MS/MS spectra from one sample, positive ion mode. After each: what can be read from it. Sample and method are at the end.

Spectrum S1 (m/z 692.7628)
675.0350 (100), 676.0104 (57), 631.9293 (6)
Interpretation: Reads as inorganic or metal-containing ion. This scan alone may not settle the call. Retention 74.4 min.

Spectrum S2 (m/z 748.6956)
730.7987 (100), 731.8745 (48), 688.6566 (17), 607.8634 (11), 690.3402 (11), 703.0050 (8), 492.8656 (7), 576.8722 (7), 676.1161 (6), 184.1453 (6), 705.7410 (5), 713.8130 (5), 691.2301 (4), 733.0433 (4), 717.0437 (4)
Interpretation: Tentative composition C51H90NO2+. This scan alone may not settle the call. Retention 74.5 min.

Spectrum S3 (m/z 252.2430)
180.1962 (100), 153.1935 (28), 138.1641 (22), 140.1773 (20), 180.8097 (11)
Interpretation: Ion formula C15H30N3+; adduct and structure open. This scan alone may not settle the call. Much of the strong signal is not assigned to this ion. Retention 74.5 min.

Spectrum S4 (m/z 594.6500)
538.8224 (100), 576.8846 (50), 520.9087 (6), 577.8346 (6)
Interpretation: Reads as inorganic or metal-containing ion. Retention 74.6 min.

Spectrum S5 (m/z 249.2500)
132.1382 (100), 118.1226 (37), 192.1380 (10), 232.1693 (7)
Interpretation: Formula: undetermined. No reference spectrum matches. Retention 74.6 min.

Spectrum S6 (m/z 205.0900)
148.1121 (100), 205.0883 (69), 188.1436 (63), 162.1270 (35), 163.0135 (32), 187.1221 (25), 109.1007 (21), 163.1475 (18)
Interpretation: Low-mass fragments fit 109.1007 C8H13+. Formula: undetermined. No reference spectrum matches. Retention 74.6 min.

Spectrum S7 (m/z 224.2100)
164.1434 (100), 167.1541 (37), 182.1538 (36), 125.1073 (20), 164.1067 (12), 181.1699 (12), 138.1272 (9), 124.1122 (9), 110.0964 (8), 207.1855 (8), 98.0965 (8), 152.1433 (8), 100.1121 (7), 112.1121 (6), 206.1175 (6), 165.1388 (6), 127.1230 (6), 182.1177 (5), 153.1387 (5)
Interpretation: Fragment formulas: 167.1541 C10H19N2+, 164.1434 C11H18N+, 125.1073 C7H13N2+. Ion C13H26N3+, likely [M+H]+ of C13H25N3; structure open. Retention 74.6 min.
Candidates for C13H25N3 [M+H]+, with the chance of each: CC(C)C1N2CC3(C)CN1CC(C)(C2)C3N (0.11); none of these (0.89)

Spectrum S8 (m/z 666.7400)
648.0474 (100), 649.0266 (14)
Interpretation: Reads as inorganic or metal-containing ion. This scan alone may not settle the call. Retention 74.7 min.

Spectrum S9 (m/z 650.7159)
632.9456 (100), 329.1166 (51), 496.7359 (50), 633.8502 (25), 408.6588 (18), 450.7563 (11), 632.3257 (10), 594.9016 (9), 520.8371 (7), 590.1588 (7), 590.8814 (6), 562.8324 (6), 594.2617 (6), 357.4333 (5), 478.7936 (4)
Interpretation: Reads as inorganic or metal-containing ion. Retention 74.8 min.

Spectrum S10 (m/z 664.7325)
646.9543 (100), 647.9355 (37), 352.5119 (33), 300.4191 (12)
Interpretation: Reads as inorganic or metal-containing ion. This scan alone may not settle the call. Retention 75.0 min.

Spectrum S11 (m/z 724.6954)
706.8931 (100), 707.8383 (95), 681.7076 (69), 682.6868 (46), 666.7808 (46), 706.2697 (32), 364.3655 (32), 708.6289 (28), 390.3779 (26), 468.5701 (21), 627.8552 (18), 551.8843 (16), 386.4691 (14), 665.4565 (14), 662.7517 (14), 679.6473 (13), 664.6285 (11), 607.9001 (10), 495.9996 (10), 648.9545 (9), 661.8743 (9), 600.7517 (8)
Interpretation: Mass differences fit C2H2O to 682.6868. Tentative composition C49H90NO2+. This scan alone may not settle the call. Retention 75.2 min.

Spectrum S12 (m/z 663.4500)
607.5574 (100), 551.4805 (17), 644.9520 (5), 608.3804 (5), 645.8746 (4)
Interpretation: Ion formula C42H64O4P+; adduct and structure open. This scan alone may not settle the call. Retention 75.3 min.

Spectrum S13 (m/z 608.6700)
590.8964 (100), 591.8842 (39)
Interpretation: Tentative composition C41H86NO+. This scan alone may not settle the call. Retention 75.3 min.

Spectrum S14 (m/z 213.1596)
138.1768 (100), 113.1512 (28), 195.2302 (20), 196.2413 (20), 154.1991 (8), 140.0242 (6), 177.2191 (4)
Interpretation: Ion formula C11H21N2O2+; adduct and structure open. This scan alone may not settle the call. Much of the strong signal is not assigned to this ion. Retention 75.3 min.

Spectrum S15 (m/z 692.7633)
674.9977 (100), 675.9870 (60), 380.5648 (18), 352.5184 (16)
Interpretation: Reads as inorganic or metal-containing ion. This scan alone may not settle the call. Retention 75.4 min.

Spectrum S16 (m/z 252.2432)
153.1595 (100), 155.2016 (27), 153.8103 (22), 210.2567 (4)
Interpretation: Ion formula C15H30N3+; adduct and structure open. This scan alone may not settle the call. Much of the strong signal is not assigned to this ion. Retention 75.6 min.

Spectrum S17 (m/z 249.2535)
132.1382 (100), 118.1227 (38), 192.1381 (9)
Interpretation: Low-mass fragments fit 132.1382 C7H18NO+, 118.1227 C6H16NO+. Formula: undetermined. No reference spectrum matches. Retention 75.7 min.

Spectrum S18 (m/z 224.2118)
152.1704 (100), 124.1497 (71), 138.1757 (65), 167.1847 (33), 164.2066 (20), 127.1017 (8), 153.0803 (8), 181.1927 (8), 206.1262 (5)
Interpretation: Ion formula C13H26N3+; adduct and structure open. This scan alone may not settle the call. Much of the strong signal is not assigned to this ion. Retention 75.7 min.

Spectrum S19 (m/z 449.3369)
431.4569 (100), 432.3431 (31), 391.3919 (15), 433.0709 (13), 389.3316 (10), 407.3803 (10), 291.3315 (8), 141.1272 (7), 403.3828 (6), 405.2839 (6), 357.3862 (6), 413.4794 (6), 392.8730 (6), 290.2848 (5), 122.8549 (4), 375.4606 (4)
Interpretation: Tentative composition C26H45N2O4+. This scan alone may not settle the call. Much of the strong signal is not assigned to this ion. Retention 75.9 min.

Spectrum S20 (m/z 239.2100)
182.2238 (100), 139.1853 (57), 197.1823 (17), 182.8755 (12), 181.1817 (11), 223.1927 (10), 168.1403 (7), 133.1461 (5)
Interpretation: Ion formula C14H27N2O+; adduct and structure open. This scan alone may not settle the call. Much of the strong signal is not assigned to this ion. Retention 75.9 min.

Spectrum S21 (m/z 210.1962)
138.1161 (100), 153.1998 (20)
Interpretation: Ion formula C12H24N3+; adduct and structure open. This scan alone may not settle the call. Retention 76.1 min.

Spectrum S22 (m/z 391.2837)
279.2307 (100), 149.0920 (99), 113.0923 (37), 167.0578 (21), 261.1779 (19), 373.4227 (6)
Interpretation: Tentative composition C24H39O4+. Much of the strong signal is not assigned to this ion. Retention 76.1 min.

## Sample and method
Species: Homo sapiens
Acquired on: LTQ Orbitrap Velos
Material: primary human airway epithelial cells
Treatment: mock infection
Method: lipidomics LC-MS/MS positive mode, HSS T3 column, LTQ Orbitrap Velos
Time: 36 h
Project: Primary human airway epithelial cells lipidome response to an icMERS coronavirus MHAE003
